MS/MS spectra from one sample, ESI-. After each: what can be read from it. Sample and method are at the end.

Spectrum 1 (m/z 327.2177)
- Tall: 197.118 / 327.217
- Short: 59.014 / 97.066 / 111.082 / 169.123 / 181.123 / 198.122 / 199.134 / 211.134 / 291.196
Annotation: Ion C18H31O5-, likely [M-H]- of C18H32O5; structure open. Confidence 0.99. Energy setting: 27.5.
Peak formulas, by exact mass: m/z 327.217 precursor | m/z 211.134 C12H19O3- (loss of C6H12O2) | m/z 199.134 C11H19O3- (loss of C7H12O2) | m/z 197.118 C11H17O3- (loss of C7H14O2) | m/z 181.123 C11H17O2- (loss of C7H14O3) | m/z 169.123 C10H17O2- (loss of C8H14O3) | m/z 111.082 C7H11O- | m/z 97.066 C6H9O- | m/z 59.014 C2H3O2-

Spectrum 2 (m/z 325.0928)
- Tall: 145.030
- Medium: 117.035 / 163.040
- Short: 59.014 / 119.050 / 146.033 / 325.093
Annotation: Tentatively O=C(C=Cc1ccc(O)cc1)OC1C(O)OC(CO)C(O)C1O or a related isomer (C15H18O8, [M-H]-). Likely class: Cinnamic acids and derivatives. Confidence 0.52. Energy setting: 27.5.
Peak formulas, by exact mass: m/z 325.093 precursor | m/z 163.040 C9H7O3- (loss of C6H10O5) | m/z 145.030 C9H5O2- (loss of C6H12O6) | m/z 119.050 C8H7O- | m/z 117.035 C8H5O- | m/z 59.014 C2H3O2-
Chance of each structure for C15H18O8 [M-H]-: O=C(C=Cc1ccc(O)cc1)OC1C(O)OC(CO)C(O)C1O, p=22% | O=C(C=Cc1ccc(O)cc1)OC1C(CO)OC(O)C(O)C1O, p=3% | other, p=75%

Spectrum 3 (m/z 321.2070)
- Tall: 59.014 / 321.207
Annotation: Ion C19H29O4-, likely [M-H]- of C19H30O4; structure open. Confidence 0.85. Energy setting: 27.5.
Peak formulas, by exact mass: m/z 321.207 precursor | m/z 59.014 C2H3O2-

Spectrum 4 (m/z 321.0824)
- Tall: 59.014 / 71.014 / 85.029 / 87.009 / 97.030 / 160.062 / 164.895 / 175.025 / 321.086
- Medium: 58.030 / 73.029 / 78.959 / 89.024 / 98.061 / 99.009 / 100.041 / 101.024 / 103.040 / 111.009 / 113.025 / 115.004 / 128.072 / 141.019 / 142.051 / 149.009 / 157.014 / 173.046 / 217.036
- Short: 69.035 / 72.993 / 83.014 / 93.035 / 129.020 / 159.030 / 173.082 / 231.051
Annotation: Precursor loses C6H10O4 to 175.025, C6H12O6 to 141.019. Fragments with one fitting formula: 173.046 C7H9O5-, 160.062 C6H10NO4-, 159.030 C6H7O5-, 157.014 C6H5O5-, 142.051 C6H8NO3-, 141.019 C6H5O4-, 129.020 C5H5O4-, 128.072 C6H10NO2-, 115.004 C4H3O4-, 113.025 C5H5O3-, 111.009 C5H3O3-, 103.040 C4H7O3-, 101.024 C4H5O3-, 100.041 C4H6NO2-, 99.009 C4H3O3-, 98.061 C5H8NO-, 97.030 C5H5O2-, 93.035 C6H5O-, 89.024 C3H5O3-, 87.009 C3H3O3-, 85.029 C4H5O2-, 83.014 C4H3O2-, 73.029 C3H5O2-, 72.993 C2HO3-, 71.014 C3H3O2-, 69.035 C4H5O-, 59.014 C2H3O2-, 58.030 C2H4NO-. Possible markers: 113.025 (hexuronic acid or hexose fragment), 89.024 (lactate). Energy setting: 27.5.

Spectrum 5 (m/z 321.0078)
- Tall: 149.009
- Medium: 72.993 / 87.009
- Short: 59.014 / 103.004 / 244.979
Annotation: Fragments with one fitting formula: 87.009 C3H3O3-, 72.993 C2HO3-, 59.014 C2H3O2-. Energy setting: 27.5.

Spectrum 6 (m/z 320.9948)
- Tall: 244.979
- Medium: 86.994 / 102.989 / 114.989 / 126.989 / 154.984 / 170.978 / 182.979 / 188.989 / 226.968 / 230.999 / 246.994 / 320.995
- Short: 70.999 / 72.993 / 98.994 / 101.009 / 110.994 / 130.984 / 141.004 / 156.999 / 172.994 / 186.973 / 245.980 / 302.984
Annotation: Precursor loses C2H2O3 to 246.994. Fragments with one fitting formula: 72.993 C2HO3-. Energy setting: 27.5.

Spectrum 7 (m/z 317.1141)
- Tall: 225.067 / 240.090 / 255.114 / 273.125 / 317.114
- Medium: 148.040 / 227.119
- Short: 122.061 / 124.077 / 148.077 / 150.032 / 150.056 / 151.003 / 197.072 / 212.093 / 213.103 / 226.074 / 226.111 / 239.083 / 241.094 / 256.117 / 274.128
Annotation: Precursor loses CO2 to 273.125. Candidate ion formulas, none certain: C16H17N2O5- 0.79. The first would be C16H18N2O5 as [M-H]-. Under C16H17N2O5-: assigned ions: 273.125 C15H17N2O3-, 255.114 C15H15N2O2-, 239.083 C14H11N2O2-, 227.119 C14H15N2O-, 225.067 C13H9N2O2-, 213.103 C13H13N2O-, 212.093 C10H14NO4-, 197.072 C12H9N2O-, 150.056 C8H8NO2-, 148.077 C9H10NO-, 148.040 C8H6NO2-, 124.077 C7H10NO-, 122.061 C7H8NO-. Energy setting: 27.5.

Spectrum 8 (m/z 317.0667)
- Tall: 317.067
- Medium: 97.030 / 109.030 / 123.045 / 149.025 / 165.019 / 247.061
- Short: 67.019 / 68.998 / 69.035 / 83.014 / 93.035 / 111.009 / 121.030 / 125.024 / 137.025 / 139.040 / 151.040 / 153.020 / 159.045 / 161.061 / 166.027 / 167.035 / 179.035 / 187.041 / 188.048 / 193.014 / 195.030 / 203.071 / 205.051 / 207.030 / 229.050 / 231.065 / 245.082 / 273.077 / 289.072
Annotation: Tentatively O=Cc1c(O)cc(O)c2c1OC(c1ccc(O)c(O)c1)C(O)C2 or a related isomer (C16H14O7, [M-H]-). Likely class: Flavonoids. Confidence 0.51. Energy setting: 27.5.
Peak formulas, by exact mass: m/z 317.067 precursor | m/z 289.072 C15H13O6- (loss of CO) | m/z 273.077 C15H13O5- (loss of CO2) | m/z 247.061 C13H11O5- (loss of C3H2O2) | m/z 245.082 C14H13O4- (loss of C2O3) | m/z 207.030 C10H7O5- (loss of C6H6O2) | m/z 205.051 C11H9O4- (loss of C5H4O3) | m/z 203.071 C12H11O3- (loss of C4H2O4) | m/z 195.030 C9H7O5- (loss of C7H6O2) | m/z 193.014 C9H5O5- (loss of C7H8O2) | m/z 188.048 C11H8O3-• | m/z 187.041 C11H7O3- (loss of C5H6O4) | m/z 179.035 C9H7O4- (loss of C7H6O3) | m/z 167.035 C8H7O4- (loss of C8H6O3) | m/z 166.027 C8H6O4-• | m/z 165.019 C8H5O4- (loss of C8H8O3) | m/z 161.061 C10H9O2- (loss of C6H4O5) | m/z 159.045 C10H7O2- (loss of C6H6O5) | m/z 153.020 C7H5O4- (loss of C9H8O3) | m/z 151.040 C8H7O3- (loss of C8H6O4) | m/z 149.025 C8H5O3- (loss of C8H8O4) | m/z 139.040 C7H7O3- (loss of C9H6O4) | m/z 137.025 C7H5O3- (loss of C9H8O4) | m/z 125.024 C6H5O3- (loss of C10H8O4) | m/z 123.045 C7H7O2- (loss of C9H6O5) | m/z 121.030 C7H5O2- (loss of C9H8O5) | m/z 111.009 C5H3O3- | m/z 109.030 C6H5O2- | m/z 97.030 C5H5O2- | m/z 93.035 C6H5O- | m/z 83.014 C4H3O2- | m/z 69.035 C4H5O- | m/z 68.998 C3HO2- | m/z 67.019 C4H3O-
Chance of each structure for C16H14O7 [M-H]-: O=Cc1c(O)cc(O)c2c1OC(c1ccc(O)c(O)c1)C(O)C2, p=29% | O=Cc1c(O)cc2c(c1O)CC(O)C(c1ccc(O)c(O)c1)O2, p=8% | Cc1c(O)cc2c(c1O)C(O)C(=O)C(c1ccc(O)c(O)c1)O2, p=3% | other, p=60%

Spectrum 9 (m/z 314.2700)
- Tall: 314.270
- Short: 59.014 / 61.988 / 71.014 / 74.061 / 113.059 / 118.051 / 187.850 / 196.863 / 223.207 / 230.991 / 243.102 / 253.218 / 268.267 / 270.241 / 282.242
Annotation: Best ion formula, uncertain: C18H36NO3-. Energy setting: 27.5.

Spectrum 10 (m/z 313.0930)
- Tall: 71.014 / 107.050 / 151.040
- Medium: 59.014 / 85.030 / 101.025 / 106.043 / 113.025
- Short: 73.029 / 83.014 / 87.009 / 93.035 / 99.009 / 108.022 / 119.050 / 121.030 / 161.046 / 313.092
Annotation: Tentatively O=C(O)Cc1ccc(OC2OC(CO)C(O)C(O)C2O)cc1 or a related isomer (C14H18O8, [M-H]-). Likely class: Organooxygen compounds. Confidence 0.51. Energy setting: 27.5.
Peak formulas, by exact mass: m/z 313.092 precursor | m/z 161.046 C6H9O5- (loss of C8H8O3) | m/z 151.040 C8H7O3- (loss of C6H10O5) | m/z 121.030 C7H5O2- (loss of C7H12O6) | m/z 119.050 C8H7O- (loss of C6H10O7) | m/z 113.025 C5H5O3- | m/z 107.050 C7H7O- | m/z 106.043 C7H6O-• | m/z 101.025 C4H5O3- | m/z 99.009 C4H3O3- | m/z 93.035 C6H5O- | m/z 87.009 C3H3O3- | m/z 85.030 C4H5O2- | m/z 83.014 C4H3O2- | m/z 73.029 C3H5O2- | m/z 71.014 C3H3O2- | m/z 59.014 C2H3O2-
Chance of each structure for C14H18O8 [M-H]-: O=C(O)Cc1ccc(OC2OC(CO)C(O)C(O)C2O)cc1, p=26% | other, p=74%

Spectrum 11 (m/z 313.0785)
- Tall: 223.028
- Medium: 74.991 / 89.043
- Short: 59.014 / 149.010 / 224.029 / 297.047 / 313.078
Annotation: Candidate ion formulas, none certain: C11H21O6S2- 0.76; C14H18ClN2O2S- 0.13. The first would be C11H22O6S2 as [M-H]-. Under C11H21O6S2-: main product ions: 297.047 C10H17O6S2-, 223.028 C7H11O6S-, 89.043 C4H9S-, 74.991 C2H3OS-, 59.014 C2H3O2-. Energy setting: 27.5.

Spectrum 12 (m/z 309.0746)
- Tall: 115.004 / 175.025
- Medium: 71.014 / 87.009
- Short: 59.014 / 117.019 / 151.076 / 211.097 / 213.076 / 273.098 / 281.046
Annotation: Best ion formula, uncertain: C12H18ClO7-. Confidence 0.51. Energy setting: 27.5.
Peak formulas, by exact mass: m/z 273.098 C12H17O7- (loss of HCl) | m/z 213.076 C10H13O5- (loss of C2H5ClO2) | m/z 175.025 C6H7O6- (loss of C6H11ClO) | m/z 151.076 C9H11O2- (loss of C3H7ClO5) | m/z 117.019 C4H5O4- (loss of C8H13ClO3) | m/z 115.004 C4H3O4- (loss of C8H15ClO3) | m/z 87.009 C3H3O3- | m/z 71.014 C3H3O2- | m/z 59.014 C2H3O2-

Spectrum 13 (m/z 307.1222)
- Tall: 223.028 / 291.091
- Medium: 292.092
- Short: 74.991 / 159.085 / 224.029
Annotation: Candidate ion formulas, none certain: C13H23O6S- 0.88; C16H20ClN2O2- 0.10. The first would be C13H24O6S as [M-H]-. Under C13H23O6S-: peaks explained: 291.091 C12H19O6S-, 223.028 C7H11O6S-, 159.085 C8H15OS-, 74.991 C2H3OS-. Energy setting: 27.5.

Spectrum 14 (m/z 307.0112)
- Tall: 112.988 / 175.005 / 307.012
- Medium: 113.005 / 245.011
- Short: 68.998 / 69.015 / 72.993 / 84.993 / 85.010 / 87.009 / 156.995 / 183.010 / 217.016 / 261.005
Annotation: Fragments with one fitting formula: 87.009 C3H3O3-, 72.993 C2HO3-. Energy setting: 27.5.

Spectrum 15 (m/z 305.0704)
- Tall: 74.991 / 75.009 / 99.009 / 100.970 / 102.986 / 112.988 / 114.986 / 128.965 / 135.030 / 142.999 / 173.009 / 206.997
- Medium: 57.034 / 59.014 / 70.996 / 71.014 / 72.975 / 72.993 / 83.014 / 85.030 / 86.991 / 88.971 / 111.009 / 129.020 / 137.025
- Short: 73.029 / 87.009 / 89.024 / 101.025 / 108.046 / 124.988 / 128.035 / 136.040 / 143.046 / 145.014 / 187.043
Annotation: Best ion formula, uncertain: C12H17O7S-. Confidence 0.76. Energy setting: 27.5.
Peak formulas, by exact mass: m/z 206.997 C6H7O6S- (loss of C6H10O) | m/z 187.043 C8H11O3S- (loss of C4H6O4) | m/z 173.009 C6H5O6- (loss of C6H12OS) | m/z 145.014 C5H5O5- (loss of C7H12O2S) | m/z 142.999 C5H3O5- (loss of C7H14O2S) | m/z 137.025 C7H5O3- (loss of C5H12O4S) | m/z 135.030 C4H7O5- (loss of C8H10O2S) | m/z 129.020 C5H5O4- (loss of C7H12O3S) | m/z 128.965 C4HO3S- (loss of C8H16O4) | m/z 114.986 C4H3O2S- (loss of C8H14O5) | m/z 112.988 C4HO4- (loss of C8H16O3S) | m/z 111.009 C5H3O3- (loss of C7H14O4S) | m/z 102.986 C3H3O2S- | m/z 101.025 C4H5O3- | m/z 100.970 C3HO2S- | m/z 99.009 C4H3O3- | m/z 89.024 C3H5O3- | m/z 88.971 C2HO2S- | m/z 87.009 C3H3O3- | m/z 86.991 C3H3OS- | m/z 85.030 C4H5O2- | m/z 83.014 C4H3O2- | m/z 75.009 C2H3O3- | m/z 74.991 C2H3OS- | m/z 73.029 C3H5O2- | m/z 72.993 C2HO3- | m/z 72.975 C2HOS- | m/z 71.014 C3H3O2- | m/z 70.996 C3H3S- | m/z 59.014 C2H3O2- | m/z 57.034 C3H5O-

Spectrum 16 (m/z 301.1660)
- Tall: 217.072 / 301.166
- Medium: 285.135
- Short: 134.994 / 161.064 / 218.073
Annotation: Candidate ion formulas, none certain: C15H25O6- 0.83. The first would be C15H26O6 as [M-H]-. Under C15H25O6-: assigned ions: 285.135 C14H21O6-, 217.072 C9H13O6-, 134.994 C3H3O6-. Energy setting: 27.5.

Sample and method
Source given for the study: Tamarindus indica
Instrument: Q Exactive
Study: Reference metabolome of Tamarindus indica, several tissues, redundant spectra removed
